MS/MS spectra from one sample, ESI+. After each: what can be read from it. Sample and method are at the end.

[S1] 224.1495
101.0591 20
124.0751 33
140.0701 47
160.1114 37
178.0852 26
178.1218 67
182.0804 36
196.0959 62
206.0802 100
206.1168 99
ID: No confident formula. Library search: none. Eluted at 2.0 min.

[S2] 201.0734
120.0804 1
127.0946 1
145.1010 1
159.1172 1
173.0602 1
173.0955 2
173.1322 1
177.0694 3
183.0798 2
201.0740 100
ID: No confident formula. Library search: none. Eluted at 1.9 min.

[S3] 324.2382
115.0748 2 C6H11O2+
204.1588 13 C10H22NO3+ (loss of C5H12O3)
248.1850 33 C12H26NO4+ (loss of C3H8O2)
249.1880 2
262.2005 2 C13H28NO4+ (loss of C2H6O2)
306.0952 1
306.2276 7
307.1288 2
324.2374 100 C15H34NO6+ precursor
ID: C15H34NO6+; most likely C15H33NO6 as [M+H]+. No structure assigned. Likely class: Organonitrogen compounds. Eluted at 2.1 min.
Ranked candidates for C15H33NO6 [M+H]+: 0.41 CC(O)COCCN(CCOCC(C)O)CCOCC(C)O; 0.06 OCCCOCCN(CCOCCCO)CCOCCCO; 0.53 something else

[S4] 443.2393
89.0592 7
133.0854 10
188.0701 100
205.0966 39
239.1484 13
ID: Tentative formulas, best first: C21H35N2O8+ (score 0.76, explains 89%). If C21H35N2O8+: fragments: 239.1484 C10H23O6+, 205.0966 C11H13N2O2+, 188.0701 C11H10NO2+, 133.0854 C6H13O3+, 89.0592 C4H9O2+. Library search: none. Eluted at 2.2 min.

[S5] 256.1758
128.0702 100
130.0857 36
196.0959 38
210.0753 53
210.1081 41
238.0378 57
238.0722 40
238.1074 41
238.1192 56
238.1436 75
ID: Composition C10H26NO6+; not identified further. This ion alone may not settle the call. Eluted at 1.8 min.

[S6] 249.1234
144.0807 1 C10H10N+ (loss of C3H7NO3)
158.0960 6 C11H12N+ (loss of C2H5NO3)
172.0751 3 C11H10NO+ (loss of C2H7NO2)
188.0703 2 C11H10NO2+ (loss of C2H7NO)
214.0859 8 C13H12NO2+ (loss of H2O + NH3)
221.0893 1
231.0762 1
231.1124 12 C13H15N2O2+ (loss of H2O)
232.0962 26 C13H14NO3+ (loss of NH3)
249.1228 100 C13H17N2O3+ precursor
ID: C13H17N2O3+; most likely C13H16N2O3 as [M+H]+. No structure assigned. Eluted at 2.4 min.
Ranked candidates for C13H16N2O3 [M+H]+: 0.19 2-amino-3-[2-(2-hydroxyethyl)-1H-indol-3-yl]propanoic acid, NC(Cc1c(CCO)[nH]c2ccccc12)C(=O)O; 0.03 NC(CC12OCCC1Nc1ccccc12)C(=O)O; 0.03 NC(CC12CCOC1Nc1ccccc12)C(=O)O; 0.75 something else

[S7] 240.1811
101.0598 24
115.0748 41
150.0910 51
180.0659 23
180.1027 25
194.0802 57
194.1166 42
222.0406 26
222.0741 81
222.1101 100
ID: Composition C10H26NO5+; not identified further. A better scan would help confirm this. Eluted at 1.1 min.

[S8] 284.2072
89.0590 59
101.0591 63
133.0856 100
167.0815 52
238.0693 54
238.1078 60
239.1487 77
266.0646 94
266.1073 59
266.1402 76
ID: Composition C12H30NO6+; not identified further. A better scan would help confirm this. Eluted at 1.2 min.

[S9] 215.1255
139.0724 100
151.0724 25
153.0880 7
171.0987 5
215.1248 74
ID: [M+H]+ of C7H14N6O2; a weak lead is 2-N,4-N-bis(methoxymethyl)-1,3,5-triazine-2,4,6-triamine, COCNc1nc(N)nc(NCOC)n1 or something close to it. Eluted at 1.5 min.
Ranked candidates for C7H14N6O2 [M+H]+: 0.30 2-N,2-N-bis(methoxymethyl)-1,3,5-triazine-2,4,6-triamine, COCN(COC)c1nc(N)nc(N)n1; 0.30 2-N,4-N-bis(methoxymethyl)-1,3,5-triazine-2,4,6-triamine, COCNc1nc(N)nc(NCOC)n1; 0.40 something else

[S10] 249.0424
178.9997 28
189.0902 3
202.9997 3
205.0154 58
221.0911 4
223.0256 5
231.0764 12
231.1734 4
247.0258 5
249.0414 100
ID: Probably not a sample metabolite as such: iron adduct ion, FeC8H17O5+. Eluted at 1.6 min.

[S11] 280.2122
116.0702 4 C5H10NO2+ (loss of C8H20O3)
128.1066 7 C7H14NO+ (loss of C6H16O4)
146.1172 12 C7H16NO2+ (loss of C6H14O3)
178.0858 8
204.1590 45 C10H22NO3+ (loss of C3H8O2)
236.0912 19
262.0682 2
262.1034 3
262.2009 3 C13H28NO4+ (loss of H2O)
280.2112 100 C13H30NO5+ precursor
ID: C13H30NO5+; most likely C13H29NO5 as [M+H]+. No structure assigned. Eluted at 1.8 min.

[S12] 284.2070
89.0592 46 C4H9O2+ (loss of C8H21NO4)
110.0709 12
126.0909 29
133.0855 70 C6H13O3+ (loss of C6H17NO3)
177.1120 14
239.1489 100 C10H23O6+ (loss of C2H7N)
239.1749 14
248.1274 28
266.0650 14
266.1363 30
ID: Composition C12H30NO6+; not identified further. A better scan would help confirm this. Eluted at 2.2 min.

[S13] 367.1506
144.0803 22 C10H10N+
188.0700 25 C11H10NO2+ (loss of C6H13NO5)
202.0856 21 C12H12NO2+ (loss of C5H11NO5)
229.0965 49 C13H13N2O2+ (loss of C4H10O5)
230.0805 100 C13H12NO3+ (loss of C4H11NO4)
247.1070 55 C13H15N2O3+ (loss of C4H8O4)
258.1117 22 C15H16NO3+ (loss of C2H7NO4)
332.1119 42 C17H18NO6+ (loss of H2O + NH3)
350.1223 26 C17H20NO7+ (loss of NH3)
367.1501 38 C17H23N2O7+ precursor
ID: [M+H]+ of C17H22N2O7; probably 1-beta-D-Glucopyranosyl-L-tryptophan, NC(Cc1cn(C2OC(CO)C(O)C(O)C2O)c2ccccc12)C(=O)O or a near isomer. Eluted at 1.2 min.
Ranked candidates for C17H22N2O7 [M+H]+: 0.30 Tryptophan 2-C-mannoside, NC(Cc1c(C2OC(CO)C(O)C(O)C2O)[nH]c2ccccc12)C(=O)O; 0.12 O=C(O)C1Cc2c([nH]c3ccccc23)C(C(O)C(O)C(O)C(O)CO)N1; 0.10 1-beta-D-Glucopyranosyl-L-tryptophan, NC(Cc1cn(C2OC(CO)C(O)C(O)C2O)c2ccccc12)C(=O)O; 0.48 something else

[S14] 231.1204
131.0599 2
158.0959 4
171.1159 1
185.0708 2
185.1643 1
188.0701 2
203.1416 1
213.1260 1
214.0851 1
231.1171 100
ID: Small ions: 171.1159 C13H15+. No confident formula. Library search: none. Eluted at 2.3 min.

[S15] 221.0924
130.0647 4 C9H8N+ (loss of C2H5NO3)
158.0596 10 C10H8NO+ (loss of CH5NO2)
161.0593 5 C10H9O2+ (loss of CH4N2O)
161.0957 5
175.0862 100 C10H11N2O+ (loss of CH2O2)
203.0827 4
204.0652 5 C11H10NO3+ (loss of NH3)
221.0921 64 C11H13N2O3+ precursor
ID: Tentatively Oxindolylalanine, NC(CC1C(=O)Nc2ccccc21)C(=O)O (C11H12N2O3, [M+H]+). Eluted at 1.0 min.
Ranked candidates for C11H12N2O3 [M+H]+: 0.61 Oxindolylalanine, NC(CC1C(=O)Nc2ccccc21)C(=O)O; 0.04 O=C(O)C1CC2c3ccccc3NOC2N1; 0.04 2-(3-amino-2-oxo-3,4-dihydro-1H-quinolin-4-yl)acetic acid, NC1C(=O)Nc2ccccc2C1CC(=O)O; 0.03 O=C(O)C1CC2(O)c3ccccc3NC2N1; 0.28 something else

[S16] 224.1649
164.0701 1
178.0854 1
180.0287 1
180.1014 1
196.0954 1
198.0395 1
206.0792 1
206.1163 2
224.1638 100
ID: Tentative composition C13H22NO2+. This ion alone may not settle the call. Eluted at 1.5 min.

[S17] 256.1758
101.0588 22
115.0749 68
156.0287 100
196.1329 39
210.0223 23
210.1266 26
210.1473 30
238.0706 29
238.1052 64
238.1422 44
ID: Tentative composition C10H26NO6+. This ion alone may not settle the call. Eluted at 2.2 min.

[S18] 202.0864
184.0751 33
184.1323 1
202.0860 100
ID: Losses from the precursor: H2O to 184.0751. Tentative formulas, best first: C12H12NO2+ (score 0.96, explains 54%). Top candidate: [M+H]+ of C12H11NO2. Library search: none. Eluted at 2.3 min.

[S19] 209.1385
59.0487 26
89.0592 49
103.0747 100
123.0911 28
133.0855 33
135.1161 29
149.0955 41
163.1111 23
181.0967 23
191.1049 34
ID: Small ions: 163.1111 C11H15O+, 149.0955 C10H13O+, 135.1161 C10H15+, 133.0855 C6H13O3+, 123.0911 C7H11N2+, 103.0747 C5H11O2+, 89.0592 C4H9O2+, 59.0487 C3H7O+. Commonly read as 133.0855 (polyethylene glycol unit), 89.0592 (polyethylene glycol unit), though other structures fit. No confident formula. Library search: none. Eluted at 1.1 min.

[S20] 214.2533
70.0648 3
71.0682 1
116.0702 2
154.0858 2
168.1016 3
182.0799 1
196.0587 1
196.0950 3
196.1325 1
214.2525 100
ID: Tentative composition C14H32N+. Eluted at 0.8 min.

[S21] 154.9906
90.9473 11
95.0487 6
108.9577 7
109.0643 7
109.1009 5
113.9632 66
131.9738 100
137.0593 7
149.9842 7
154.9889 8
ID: Reads as inorganic or metal-containing ion. Eluted at 0.8 min.

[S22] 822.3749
128.0700 12 C6H10NO2+
173.0916 100 C7H13N2O3+
239.1020 29 C11H15N2O4+
284.1231 11 C12H18N3O5+
301.1387 14
302.1339 97
333.1758 25 C13H25N4O6+
373.1707 23 C15H25N4O7+
445.1918 18 C18H29N4O9+
516.2284 27 C21H34N5O10+
ID: Tentative composition C33H56N7O17+. Eluted at 1.3 min.

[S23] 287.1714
116.0701 20 C5H10NO2+ (loss of C7H13N3O2)
130.0858 4 C6H12NO2+ (loss of C6H11N3O2)
158.0918 100 C6H12N3O2+ (loss of C6H11NO2)
ID: C12H23N4O4+; most likely C12H22N4O4 as [M+H]+. No structure assigned. Likely class: Carboxylic acids and derivatives. Eluted at 2.1 min.

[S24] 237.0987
73.0644 4 C4H9O+ (loss of C6H4N4O2)
101.0592 90 C5H9O2+ (piece *C1CCC(CO)O1)
137.0453 100 C5H5N4O+ (piece *n1cnc2c(=O)nc[nH]c21)
237.0974 43 C10H13N4O3+ precursor
ID: Likely Didanosine, O=c1nc[nH]c2c1ncn2C1CCC(CO)O1 (C10H12N4O3, [M+H]+). Eluted at 1.2 min.
Ranked candidates for C10H12N4O3 [M+H]+: 0.72 Didanosine, O=c1nc[nH]c2c1ncn2C1CCC(CO)O1; 0.05 CC1OC(n2ncc3c(=O)[nH]cnc32)CC1O; 0.03 O=c1[nH]ncc2c1ncn2C1CCC(CO)O1; 0.20 something else

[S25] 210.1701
73.0643 7 C4H9O+ (loss of C5H15NO3)
101.0592 8 C5H9O2+ (loss of C4H15NO2)
115.0748 100 C6H11O2+ (loss of C3H13NO2)
121.0280 10
164.0703 9
178.0494 21
182.0808 19
192.0649 14
192.1009 24
192.1360 7
ID: Tentative composition C9H24NO4+. This ion alone may not settle the call. Eluted at 1.9 min.

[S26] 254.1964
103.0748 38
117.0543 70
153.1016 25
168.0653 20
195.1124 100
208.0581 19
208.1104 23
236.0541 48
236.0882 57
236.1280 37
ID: Tentative composition C11H28NO5+. A better scan would help confirm this. Eluted at 1.1 min.

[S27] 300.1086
60.0804 4 C3H10N+
85.0279 55 C4H5O2+
144.1015 9 C7H14NO2+ (loss of C6H4O5)
157.0965 3
210.0864 5
241.0337 16 C10H9O7+ (loss of C3H9N)
272.1230 3
282.1104 5
282.1330 3
300.1075 100 C13H18NO7+ precursor
ID: C13H18NO7+; most likely C13H17NO7 as [M+H]+. No structure assigned. Eluted at 0.9 min.
Ranked candidates for C13H17NO7 [M+H]+: 0.12 C[N+](C)(C)CC(CC(=O)[O-])OC(=O)c1ccc(C(=O)O)o1 (in silico); 0.06 C[N+](C)(C)CC(CC(=O)[O-])OC(=O)c1cocc1C(=O)O (in silico); 0.82 something else

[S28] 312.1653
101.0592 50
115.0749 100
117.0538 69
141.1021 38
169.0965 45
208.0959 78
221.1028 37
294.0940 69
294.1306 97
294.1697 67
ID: Tentative composition C12H26NO8+. A better scan would help confirm this. Eluted at 2.3 min.

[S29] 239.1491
89.0592 100 C4H9O2+ (loss of C6H14O4)
107.0699 6 C4H11O3+ (loss of C6H12O3)
133.0855 70 C6H13O3+ (loss of C4H10O3)
151.0962 7 C6H15O4+ (loss of C4H8O2)
177.1122 7 C8H17O4+ (loss of C2H6O2)
179.1057 13
207.1001 7
221.1171 7
221.1526 7
239.1453 50 C10H23O6+ precursor
ID: [M+H]+ of C10H22O6; a weak lead is pentaethylene glycol, OCCOCCOCCOCCOCCO or something close to it. A better scan would help confirm this. Eluted at 0.7 min.
Ranked candidates for C10H22O6 [M+H]+: 0.39 pentaethylene glycol, OCCOCCOCCOCCOCCO; 0.61 something else

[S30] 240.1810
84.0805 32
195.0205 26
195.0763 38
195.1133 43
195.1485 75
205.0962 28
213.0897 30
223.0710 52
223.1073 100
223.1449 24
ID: Composition C10H26NO5+; not identified further. A better scan would help confirm this. Much of the strong signal is not assigned to this ion. Eluted at 1.5 min.

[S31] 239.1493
89.0592 100 C4H9O2+ (loss of C6H14O4)
107.0696 7 C4H11O3+ (loss of C6H12O3)
133.0853 66 C6H13O3+ (loss of C4H10O3)
137.0453 12
151.0954 7 C6H15O4+ (loss of C4H8O2)
179.1057 11
193.0962 9
207.0997 9
221.0916 14
221.1299 8
ID: [M+H]+ of C10H22O6; a weak lead is pentaethylene glycol, OCCOCCOCCOCCOCCO or something close to it. Eluted at 1.1 min.
Ranked candidates for C10H22O6 [M+H]+: 0.43 pentaethylene glycol, OCCOCCOCCOCCOCCO; 0.57 something else

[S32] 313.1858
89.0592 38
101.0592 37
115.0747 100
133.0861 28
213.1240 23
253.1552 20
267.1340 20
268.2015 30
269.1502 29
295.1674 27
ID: Small ions: 101.0592 C5H9O2+, 89.0592 C4H9O2+. Commonly read as 89.0592 (polyethylene glycol unit), though other structures fit. No confident formula. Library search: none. Eluted at 2.4 min.

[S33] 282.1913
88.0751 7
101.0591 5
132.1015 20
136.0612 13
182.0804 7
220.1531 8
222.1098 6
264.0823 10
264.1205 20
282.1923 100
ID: Small ions: 136.0612 C5H6N5+, 132.1015 C6H14NO2+, 88.0751 C4H10NO+. Commonly read as 136.0612 (protonated adenine), though other structures fit. No confident formula. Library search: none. Eluted at 1.1 min.

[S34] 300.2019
94.0646 21
101.0593 19 C5H9O2+ (loss of C7H21NO5)
115.0748 26 C6H11O2+ (loss of C6H19NO5)
136.0614 18
138.0909 100
156.1014 16 C8H14NO2+ (loss of C4H16O5)
158.1170 15 C8H16NO2+ (loss of C4H14O5)
242.1382 16
282.1421 42
282.1693 33
ID: Tentative composition C12H30NO7+. Eluted at 2.3 min.

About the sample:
Source given for the study: environmental samples
Mass spectrometer: LTQ Orbitrap Elite
Run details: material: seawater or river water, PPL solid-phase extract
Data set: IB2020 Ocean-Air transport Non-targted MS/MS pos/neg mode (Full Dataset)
